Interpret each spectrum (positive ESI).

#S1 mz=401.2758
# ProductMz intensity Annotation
86.0938 45.6
87.0961 3.6
116.0709 9.6
120.0770 8.6
129.1019 5.6 C6H13N2O+
132.0794 3.6
132.0984 6.5
136.0724 3.9
143.1161 32.4 C7H15N2O+
144.1157 4.9
147.1139 4.6
157.0973 4.0
159.0889 5.9
171.1121 15.2 C8H15N2O2+
185.0947 4.5 C13H13O+
185.1664 8.0
189.1241 4.5
229.1533 100.0 C11H21N2O3+
230.1564 8.8
231.1701 13.0
245.1864 5.6
270.1826 15.5 C18H24NO+
271.1852 3.5
284.1991 11.6
343.8718 3.4
392.2056 4.1
399.2607 16.2
401.2744 25.1 C19H37N4O5+ (precursor)
Assignment: Likely formula C19H36N4O5 ([M+H]+, ion C19H37N4O5+). This scan alone may not settle the call. Eluted at 3.1 min.

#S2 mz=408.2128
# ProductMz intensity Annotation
86.0932 49.7
104.0514 6.6
116.0663 6.7
120.0789 100.0
121.0822 7.0
126.0540 10.3 C6H8NO2+
128.1053 18.9 C7H14NO+
129.1001 8.4
130.0658 7.9
130.0858 10.1 C6H12NO2+
132.1011 11.1 C6H14NO2+
136.0744 22.4 C8H10NO+
159.0910 17.2 C10H11N2+
173.1273 8.4 C8H17N2O2+
175.1209 7.6 C11H15N2+
228.1307 12.2
243.1333 10.4 C11H19N2O4+
245.1845 16.6 C12H25N2O3+
249.1215 29.9 C13H17N2O3+
249.1582 11.5 C14H21N2O2+
261.1593 9.1
277.1175 53.7 C14H17N2O4+
279.1674 9.8 C15H23N2O3+
287.1950 30.3 C14H27N2O4+
288.1995 6.9
406.1899 16.1
406.2260 16.5
408.2091 48.5 C20H30N3O6+ (precursor)
Assignment: Likely formula C20H29N3O6 ([M+H]+, ion C20H30N3O6+). Eluted at 3.2 min.
Chance of each structure for C20H29N3O6 [M+H]+: Phe-Glu-Ile, CCC(C)C(NC(=O)C(CCC(=O)O)NC(=O)C(N)Cc1ccccc1)C(=O)O, p=0.14 | Glu-Phe-Ile, CCC(C)C(NC(=O)C(Cc1ccccc1)NC(=O)C(N)CCC(=O)O)C(=O)O, p=0.05 | Glu-Phe-Leu, CC(C)CC(NC(=O)C(Cc1ccccc1)NC(=O)C(N)CCC(=O)O)C(=O)O, p=0.04 | other, p=0.77

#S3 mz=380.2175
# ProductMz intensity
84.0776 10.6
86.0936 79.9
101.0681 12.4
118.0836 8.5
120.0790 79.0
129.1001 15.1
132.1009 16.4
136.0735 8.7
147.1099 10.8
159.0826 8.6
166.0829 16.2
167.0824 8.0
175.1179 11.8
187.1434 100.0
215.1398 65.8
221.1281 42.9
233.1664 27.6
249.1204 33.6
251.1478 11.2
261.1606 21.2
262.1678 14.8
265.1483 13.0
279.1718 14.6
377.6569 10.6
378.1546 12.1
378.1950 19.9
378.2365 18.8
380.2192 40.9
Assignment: Likely formula C19H29N3O5 ([M+H]+, ion C19H30N3O5+). Eluted at 3.0 min.

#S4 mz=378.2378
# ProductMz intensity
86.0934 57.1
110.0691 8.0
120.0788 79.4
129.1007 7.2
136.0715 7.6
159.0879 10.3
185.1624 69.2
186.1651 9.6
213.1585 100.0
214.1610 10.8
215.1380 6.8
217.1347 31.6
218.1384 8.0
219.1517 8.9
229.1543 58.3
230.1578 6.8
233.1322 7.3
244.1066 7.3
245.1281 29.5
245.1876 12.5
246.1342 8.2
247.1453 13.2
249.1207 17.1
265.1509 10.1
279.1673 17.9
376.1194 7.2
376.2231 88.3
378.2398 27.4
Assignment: Best ion formula, uncertain: C20H32N3O4+. This scan alone may not settle the call. Eluted at 3.1 min.

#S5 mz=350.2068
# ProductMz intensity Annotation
86.0936 79.0
90.0525 5.7
120.0781 64.4
129.1005 9.2 C6H13N2O+
132.0998 12.2
138.0227 4.6
143.1099 4.9
147.1098 10.3
150.0609 6.0
157.1324 92.7 C8H17N2O+
158.1348 14.0
166.0862 33.8
167.0886 8.0
170.0635 8.0
185.0986 5.1
185.1276 100.0 C9H17N2O2+
186.1335 12.5
191.1135 4.3
201.1219 10.0 C9H17N2O3+
203.1375 9.2 C9H19N2O3+
219.1096 22.9
224.1355 5.0
255.1074 4.3
260.0980 4.3
305.1621 4.3
331.1708 7.4
348.2104 6.3
350.2047 29.6 C18H28N3O4+ (precursor)
Assignment: Likely formula C18H27N3O4 ([M+H]+, ion C18H28N3O4+). This scan alone may not settle the call. Eluted at 3.1 min.
Chance of each structure for C18H27N3O4 [M+H]+: Ala-Leu-Phe, CC(C)CC(NC(=O)C(C)N)C(=O)NC(Cc1ccccc1)C(=O)O, p=0.14 | Ala-Ile-Phe, CCC(C)C(NC(=O)C(C)N)C(=O)NC(Cc1ccccc1)C(=O)O, p=0.12 | Leu-Ala-Phe, CC(C)CC(N)C(=O)NC(C)C(=O)NC(Cc1ccccc1)C(=O)O, p=0.12 | Ile-Ala-Phe, CCC(C)C(N)C(=O)NC(C)C(=O)NC(Cc1ccccc1)C(=O)O, p=0.05 | other, p=0.57

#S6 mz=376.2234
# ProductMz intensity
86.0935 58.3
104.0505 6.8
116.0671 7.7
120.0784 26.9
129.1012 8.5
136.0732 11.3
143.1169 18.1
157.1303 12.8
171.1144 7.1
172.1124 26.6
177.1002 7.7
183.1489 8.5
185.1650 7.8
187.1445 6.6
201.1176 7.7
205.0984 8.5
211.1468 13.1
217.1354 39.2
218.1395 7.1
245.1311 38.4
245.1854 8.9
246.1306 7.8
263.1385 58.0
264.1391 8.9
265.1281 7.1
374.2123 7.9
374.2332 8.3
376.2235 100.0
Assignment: Small ions: 143.1169 C7H15N2O+, 129.1012 C6H13N2O+. Formula: undetermined. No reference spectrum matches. Eluted at 3.0 min.

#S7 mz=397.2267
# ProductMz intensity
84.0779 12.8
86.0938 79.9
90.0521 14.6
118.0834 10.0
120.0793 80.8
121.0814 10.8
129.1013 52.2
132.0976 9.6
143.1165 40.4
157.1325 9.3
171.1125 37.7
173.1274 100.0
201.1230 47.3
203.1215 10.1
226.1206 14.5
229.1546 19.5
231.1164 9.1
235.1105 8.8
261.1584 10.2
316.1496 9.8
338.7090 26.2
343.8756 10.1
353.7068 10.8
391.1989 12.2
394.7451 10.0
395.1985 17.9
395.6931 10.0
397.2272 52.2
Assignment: Small ions: 173.1274 C8H17N2O2+, 157.1325 C8H17N2O+, 129.1013 C6H13N2O+, 120.0793 C8H10N+. Often a marker: 120.0793 (phenylalanine immonium); isomers are possible. Formula: undetermined. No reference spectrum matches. Eluted at 3.0 min.

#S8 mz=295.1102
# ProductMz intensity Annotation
85.0097 9.9 C4H5S+
86.0106 5.6
86.0922 19.6
102.0342 29.3
107.0466 4.2
110.0709 5.3
113.0597 5.4 C6H9O2+
118.0395 4.4
120.0793 30.6 C8H10N+
136.0749 8.4 C8H10NO+
137.0443 5.8
146.0933 16.3
154.1208 32.1 C9H16NO+
166.0847 27.5 C9H12NO2+
167.0891 5.3
182.1158 49.4 C10H16NO2+
183.1185 4.9
192.1012 24.9 C11H14NO2+
204.0831 4.2 C12H14NS+ loss of C2H5NO3
206.0637 6.5
233.1114 4.6
247.1409 4.2
249.1049 16.7 C13H17N2OS+ loss of CH2O2
258.1947 4.2
261.1471 4.3
276.1965 6.0
293.1563 13.6
295.1102 100.0 C14H19N2O3S+ (precursor)
Assignment: Likely formula C14H18N2O3S ([M+H]+, ion C14H19N2O3S+). Likely class: Carboxylic acids and derivatives. Eluted at 3.1 min.
Chance of each structure for C14H18N2O3S [M+H]+: CC1NC(C(=O)NC(Cc2ccccc2)C(=O)O)CS1, p=0.47 | other, p=0.53

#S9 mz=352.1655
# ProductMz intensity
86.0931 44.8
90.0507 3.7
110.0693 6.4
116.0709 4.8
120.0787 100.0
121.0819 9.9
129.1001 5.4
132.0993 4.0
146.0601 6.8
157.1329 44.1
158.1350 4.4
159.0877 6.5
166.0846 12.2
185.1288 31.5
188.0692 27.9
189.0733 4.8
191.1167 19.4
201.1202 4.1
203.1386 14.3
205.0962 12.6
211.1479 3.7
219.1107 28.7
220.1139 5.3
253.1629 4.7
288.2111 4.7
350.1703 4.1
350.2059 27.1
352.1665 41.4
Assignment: Ion formula C20H22N3O3+; adduct and structure open. This scan alone may not settle the call. Eluted at 3.0 min.

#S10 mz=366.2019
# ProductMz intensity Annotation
86.0930 26.3
116.0698 2.2
120.0783 29.9
121.0815 2.9
128.1054 2.2
129.1005 3.7
132.0995 4.3
136.0749 3.5
140.0687 6.2 C7H10NO2+
147.1114 2.5
166.0841 23.8
167.0865 2.3
173.1274 100.0 C8H17N2O2+
174.1292 7.4
199.1774 3.2
201.1221 76.2 C9H17N2O3+
202.1281 11.0
207.1106 4.6 C11H15N2O2+
219.1344 2.4
225.1580 3.0
233.1657 3.6
235.1048 4.0
244.1645 5.4 C11H22N3O3+
253.1554 4.6
279.1696 2.4
364.1789 5.5
364.2480 3.5
366.2042 21.3 C18H28N3O5+ (precursor)
Assignment: Likely formula C18H27N3O5 ([M+H]+, ion C18H28N3O5+). This scan alone may not settle the call. Eluted at 3.0 min.
Chance of each structure for C18H27N3O5 [M+H]+: Ser-Leu-Phe, CC(C)CC(NC(=O)C(N)CO)C(=O)NC(Cc1ccccc1)C(=O)O, p=0.07 | Leu-Ser-Phe, CC(C)CC(N)C(=O)NC(CO)C(=O)NC(Cc1ccccc1)C(=O)O, p=0.06 | Ser-Ile-Phe, CCC(C)C(NC(=O)C(N)CO)C(=O)NC(Cc1ccccc1)C(=O)O, p=0.03 | other, p=0.84

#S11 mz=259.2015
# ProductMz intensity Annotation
86.0944 39.4
87.0950 1.5
91.0535 1.7
120.0780 1.3
121.0811 1.5
129.0992 1.5
131.0824 1.3
146.1163 26.0 C7H16NO2+
159.1014 1.4
160.1323 66.2 C8H18NO2+ loss of C5H9NO
161.1342 7.5
182.1224 1.8
185.1627 6.8 C10H21N2O+ loss of C3H6O2
208.1562 2.1
213.1597 9.9
219.0919 1.3
225.7626 1.8
226.1512 1.8
226.7537 1.8
235.1260 1.6
241.1517 2.9
243.1343 1.4
246.1367 1.3
249.1408 1.6
250.1474 1.8
250.1995 1.4
259.2003 100.0 C13H27N2O3+ (precursor)
Assignment: Likely formula C13H26N2O3 ([M+H]+, ion C13H27N2O3+). Likely class: Carboxylic acids and derivatives. This scan alone may not settle the call. Eluted at 3.2 min.

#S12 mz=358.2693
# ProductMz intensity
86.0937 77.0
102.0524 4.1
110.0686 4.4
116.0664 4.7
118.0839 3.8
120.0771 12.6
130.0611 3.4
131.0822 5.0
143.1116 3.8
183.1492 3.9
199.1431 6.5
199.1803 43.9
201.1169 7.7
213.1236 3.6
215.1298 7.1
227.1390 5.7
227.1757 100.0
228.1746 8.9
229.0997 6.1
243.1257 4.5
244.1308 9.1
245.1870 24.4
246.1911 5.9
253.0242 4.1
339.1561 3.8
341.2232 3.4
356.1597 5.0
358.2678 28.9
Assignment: Ion formula C18H36N3O4+; adduct and structure open. This scan alone may not settle the call. Eluted at 3.2 min.

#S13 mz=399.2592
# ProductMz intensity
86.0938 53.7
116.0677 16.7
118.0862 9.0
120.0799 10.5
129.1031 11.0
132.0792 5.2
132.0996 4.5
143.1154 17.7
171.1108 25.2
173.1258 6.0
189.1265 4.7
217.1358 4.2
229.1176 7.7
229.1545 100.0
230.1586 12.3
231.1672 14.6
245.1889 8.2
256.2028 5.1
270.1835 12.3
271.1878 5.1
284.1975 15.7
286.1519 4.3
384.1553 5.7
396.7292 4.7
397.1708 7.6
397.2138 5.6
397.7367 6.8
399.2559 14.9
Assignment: Ion formula C19H35N4O5+; adduct and structure open. This scan alone may not settle the call. Eluted at 3.1 min.

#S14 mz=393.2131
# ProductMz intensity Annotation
86.0927 41.4
87.0537 12.1
120.0792 100.0 C8H10N+
129.1002 33.1
132.1011 17.5 C6H14NO2+
136.0754 10.8 C8H10NO+
141.0988 9.7
155.1118 15.7
157.1357 9.5
159.0924 10.1
166.0846 14.6 C9H12NO2+
173.1282 22.9 C8H17N2O2+
183.1118 9.4 C9H15N2O2+
184.1101 9.2 C13H14N+
197.1283 10.1
200.1385 76.4 C9H18N3O2+
201.1243 21.4 C12H15N3+•
228.1335 59.2 C10H18N3O3+
229.1353 17.8
262.1172 11.6 C13H16N3O3+
263.1009 24.4 C13H15N2O4+
335.1668 9.8
375.1995 10.5 C19H27N4O4+ loss of H2O
376.1883 10.2
376.2271 10.3
391.1512 10.1
391.1963 36.3
393.2108 32.0 C19H29N4O5+ (precursor)
Assignment: Likely formula C19H28N4O5 ([M+H]+, ion C19H29N4O5+). Eluted at 3.0 min.
Chance of each structure for C19H28N4O5 [M+H]+: Leu-Asn-Phe, CC(C)CC(N)C(=O)NC(CC(N)=O)C(=O)NC(Cc1ccccc1)C(=O)O, p=0.14 | Asn-Leu-Phe, CC(C)CC(NC(=O)C(N)CC(N)=O)C(=O)NC(Cc1ccccc1)C(=O)O, p=0.12 | Ile-Asn-Phe, CCC(C)C(N)C(=O)NC(CC(N)=O)C(=O)NC(Cc1ccccc1)C(=O)O, p=0.07 | Asn-Ile-Phe, CCC(C)C(NC(=O)C(N)CC(N)=O)C(=O)NC(Cc1ccccc1)C(=O)O, p=0.07 | other, p=0.60

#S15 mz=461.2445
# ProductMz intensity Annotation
86.0935 34.1
104.0503 8.0
116.0716 9.3
120.0772 16.6
136.0740 11.1 C8H10NO+
157.0985 15.3
185.1645 8.3 C10H21N2O+
187.1067 14.9 C8H15N2O3+
201.1224 18.3 C9H17N2O3+
205.0997 15.5
214.1097 8.5
215.1020 9.1 C9H15N2O4+
215.1364 8.0
217.1362 7.8 C10H21N2OS+
229.1171 12.6 C10H17N2O4+
229.1553 100.0 C14H19N3+•
231.1669 16.9
233.0932 7.5
245.1856 18.3
263.1413 19.3
328.1877 17.2 C12H30N3O5S+
339.1370 7.9
341.2243 8.8 C18H33N2O2S+
342.2033 11.5 C13H32N3O5S+
458.2752 10.7
458.7794 7.2
459.2656 51.3
461.2486 42.3
Assignment: Likely formula C20H36N4O6S ([M+H]+, ion C20H37N4O6S+). This scan alone may not settle the call. Eluted at 3.1 min.
Chance of each structure for C20H36N4O6S [M+H]+: CCC(C)C(NC(=O)C1CCCN1C(=O)C(CCSC)NC(=O)C(N)C(C)O)C(=O)O (in silico), p=0.09 | CSCCC(NC(=O)C(N)C(C)O)C(=O)N1CCCC1C(=O)NC(CC(C)C)C(=O)O (in silico), p=0.04 | other, p=0.87

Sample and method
Species: Mus musculus
MS platform: maXis
Preparation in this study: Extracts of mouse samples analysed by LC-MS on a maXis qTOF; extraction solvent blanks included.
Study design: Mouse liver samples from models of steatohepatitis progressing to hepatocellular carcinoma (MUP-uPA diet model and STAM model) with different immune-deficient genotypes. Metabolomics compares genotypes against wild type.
Sample metadata: genotype: Iga knockout; model: MUP-uPA
Title: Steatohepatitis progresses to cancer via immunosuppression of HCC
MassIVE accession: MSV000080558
